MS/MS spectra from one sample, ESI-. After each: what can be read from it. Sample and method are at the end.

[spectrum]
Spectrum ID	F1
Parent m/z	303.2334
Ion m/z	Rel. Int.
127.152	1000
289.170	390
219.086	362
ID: Tentative composition C20H31O2-. Some main peaks are unassigned, so the spectrum may be mixed. It comes off at 506 s.

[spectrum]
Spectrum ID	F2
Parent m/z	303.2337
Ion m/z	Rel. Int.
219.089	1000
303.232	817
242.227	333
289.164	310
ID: Tentative composition C20H31O2-. Some main peaks are unassigned, so the spectrum may be mixed. It comes off at 507 s.

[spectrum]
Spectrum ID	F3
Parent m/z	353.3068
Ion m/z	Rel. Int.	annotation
353.306	1000	precursor
335.294	75	C22H39O2- (H2O lost)
221.157	65
ID: C22H41O3-; most likely C22H42O3 as [M-H]-. No structure assigned. Class: Fatty Acyls. It comes off at 513 s.

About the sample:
Organism: Asparagopsis taxiformis
Instrument: Bruker timsTOF
Preparation in this study: Freeze-dried biomass extracted with DCM:MeOH 2:1, fractionated by VLC (B', D', F', H', I'); Kinetex C18 reversed phase, water/acetonitrile with formic acid gradient, timsTOF Pro 2, negative ESI, DDA.
Sample metadata: material: gametophyte thalli; time: Winter; sampling year: 2022; temp: 21; chromatography: Reversed phase; Phenomenex Kinetex C18 (50 x 2.1mm,1.7um)
Dataset: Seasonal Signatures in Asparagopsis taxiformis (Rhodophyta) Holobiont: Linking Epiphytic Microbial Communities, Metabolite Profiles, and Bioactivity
